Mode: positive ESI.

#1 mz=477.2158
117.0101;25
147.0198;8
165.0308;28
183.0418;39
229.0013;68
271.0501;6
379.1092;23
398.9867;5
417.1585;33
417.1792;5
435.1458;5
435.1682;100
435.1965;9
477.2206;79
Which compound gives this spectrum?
Neutral losses: C3H6 to 435.1682. Peaks explained: 435.1682 C19H33O7P2+, 229.0013 C5H11O6P2+. Ion formula probably C22H39O7P2+. RT = 3.9 min

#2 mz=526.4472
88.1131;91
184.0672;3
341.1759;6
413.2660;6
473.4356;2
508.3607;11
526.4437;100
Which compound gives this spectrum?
Fragments with one fitting formula: 88.1131 C5H14N+. Formula candidates: C31H60NO5+ 0.37. RT = 4.0 min

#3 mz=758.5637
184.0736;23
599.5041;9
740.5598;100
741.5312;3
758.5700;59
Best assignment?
Fragments: 740.5598 C42H79NO7P+, 184.0736 C5H15NO4P+. Likely the lipid PC 34:2 (C42H80NO8P, [M+H]+). RT = 4.8 min

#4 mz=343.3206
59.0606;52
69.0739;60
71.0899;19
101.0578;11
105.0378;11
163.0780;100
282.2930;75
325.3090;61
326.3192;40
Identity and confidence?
Ion C21H43O3+, likely [M+H]+ of C21H42O3; structure open. RT = 4.2 min

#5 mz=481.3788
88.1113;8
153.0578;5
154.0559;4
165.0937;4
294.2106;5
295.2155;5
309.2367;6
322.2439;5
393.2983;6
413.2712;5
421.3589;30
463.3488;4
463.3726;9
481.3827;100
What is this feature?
Neutral losses: C2H4O2 to 421.3589. Fragments with one fitting formula: 88.1113 C5H14N+. RT = 4.1 min

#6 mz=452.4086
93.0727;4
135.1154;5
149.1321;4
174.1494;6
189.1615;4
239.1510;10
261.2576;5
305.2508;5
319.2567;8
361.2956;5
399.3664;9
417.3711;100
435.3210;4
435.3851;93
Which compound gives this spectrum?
Neutral losses: H2O + NH3 to 417.3711. Fragments: 435.3851 C28H51O3+, 417.3711 C28H49O2+, 261.2576 C19H33+, 174.1494 C9H20NO2+. Ion C28H54NO3+, likely [M+NH4]+ of C28H50O3; structure open. RT = 3.9 min.
Chance of each structure for C28H50O3 [M+NH4]+: 15-(5-nonylfuran-2-yl)pentadecanoic acid, CCCCCCCCCc1ccc(CCCCCCCCCCCCCCC(=O)O)o1, p=0.40; not listed, p=0.60

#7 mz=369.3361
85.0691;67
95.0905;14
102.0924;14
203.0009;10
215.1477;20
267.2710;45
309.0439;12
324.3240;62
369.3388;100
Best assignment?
Ion formula probably C23H45O3+. RT = 4.0 min

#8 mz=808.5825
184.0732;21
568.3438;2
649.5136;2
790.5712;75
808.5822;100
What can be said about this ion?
Neutral losses: H2O to 790.5712. Assigned ions: 790.5712 C46H81NO7P+, 184.0732 C5H15NO4P+. Ion C46H83NO8P+, likely [M+H]+ of C46H82NO8P; structure open. RT = 4.9 min

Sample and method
Study design: Mice fed a 5% ethanol diet for 10 days were injected with adenovirus expressing shRNA against Bmal1 or a control shRNA (Lacz) to test how Bmal1 knockdown affects liver metabolism. Liver tissue from each group was pooled. Pooled plasma, lipid standards and pooled experiment samples served as QC and standards.
Method: positive mode
Run type: pooled QC
Study: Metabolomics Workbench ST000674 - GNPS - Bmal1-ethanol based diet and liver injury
Keywords: Metabolomics Workbench, ST000674, MS analysis
